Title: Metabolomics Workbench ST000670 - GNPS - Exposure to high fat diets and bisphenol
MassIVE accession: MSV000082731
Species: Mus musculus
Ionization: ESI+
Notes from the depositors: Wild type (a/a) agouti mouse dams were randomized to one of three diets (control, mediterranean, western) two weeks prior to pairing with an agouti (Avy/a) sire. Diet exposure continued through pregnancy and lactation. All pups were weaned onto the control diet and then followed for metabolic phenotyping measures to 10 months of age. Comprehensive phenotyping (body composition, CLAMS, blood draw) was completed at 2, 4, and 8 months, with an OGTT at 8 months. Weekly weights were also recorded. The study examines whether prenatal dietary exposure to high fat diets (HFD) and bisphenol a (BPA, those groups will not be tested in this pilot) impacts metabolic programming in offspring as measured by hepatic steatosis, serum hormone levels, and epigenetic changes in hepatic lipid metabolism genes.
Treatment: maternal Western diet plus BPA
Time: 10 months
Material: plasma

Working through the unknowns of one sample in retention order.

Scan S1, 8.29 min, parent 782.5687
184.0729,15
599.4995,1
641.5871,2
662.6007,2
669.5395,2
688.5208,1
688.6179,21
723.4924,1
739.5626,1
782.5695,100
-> Fragments: 723.4924 C41H72O8P+, 641.5871 C43H77O3+, 184.0729 C5H15NO4P+. Ion formula probably C44H81NO8P+.

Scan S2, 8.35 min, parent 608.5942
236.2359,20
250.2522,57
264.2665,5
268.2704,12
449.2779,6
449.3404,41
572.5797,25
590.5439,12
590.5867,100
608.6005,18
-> Precursor loses H2O to 590.5867. Tentatively the lipid Cer 39:1;O2 (C39H77NO3, [M+H]+). This scan alone may not settle the call. Estimated probability 0.54.

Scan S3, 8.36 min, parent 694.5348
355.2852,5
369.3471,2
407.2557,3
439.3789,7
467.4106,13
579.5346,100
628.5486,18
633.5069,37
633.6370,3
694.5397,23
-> Peaks explained: 467.4106 C29H55O4+, 439.3789 C27H51O4+, 355.2852 C21H39O4+. Composition C37H77NO8P+; not identified further.

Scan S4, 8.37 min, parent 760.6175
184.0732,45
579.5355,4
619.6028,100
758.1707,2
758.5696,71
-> Precursor loses C2H8NO4P to 619.6028. Ion formula probably C43H87NO7P+. This scan alone may not settle the call. Estimated probability 0.79.

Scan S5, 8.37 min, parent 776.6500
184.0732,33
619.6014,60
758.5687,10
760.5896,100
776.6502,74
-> Fragments: 619.6014 C41H79O3+, 184.0732 C5H15NO4P+. Ion formula probably C44H91NO7P+.

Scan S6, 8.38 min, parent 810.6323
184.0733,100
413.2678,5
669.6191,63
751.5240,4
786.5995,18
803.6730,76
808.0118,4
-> Ion formula probably C47H89NO7P+. This scan alone may not settle the call. Estimated probability 0.62.

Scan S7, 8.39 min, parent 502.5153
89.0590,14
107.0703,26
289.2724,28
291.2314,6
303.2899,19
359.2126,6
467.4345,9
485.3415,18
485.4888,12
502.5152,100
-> Precursor loses NH3 to 485.4888. Fragments with one fitting formula: 107.0703 C4H11O3+, 89.0590 C4H9O2+. Commonly read as 89.0590 (polyethylene glycol unit), though other structures fit.

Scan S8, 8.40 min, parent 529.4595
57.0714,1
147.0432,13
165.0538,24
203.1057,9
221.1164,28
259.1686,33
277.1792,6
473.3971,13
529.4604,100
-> Precursor loses C4H8 to 473.3971. Tentatively CCCCCCCCCCCCCCCCCCOC(=O)C=Cc1cc(C(C)(C)C)c(O)c(C(C)(C)C)c1 or a related isomer (C35H60O3, [M+H]+). Class: Fatty Acyls. Estimated probability 0.69.
Structure candidates for C35H60O3 [M+H]+, most likely first: CCCCCCCCCCCCCCCCCCOC(=O)C=Cc1cc(C(C)(C)C)c(O)c(C(C)(C)C)c1 (0.69) | none of these (0.31)
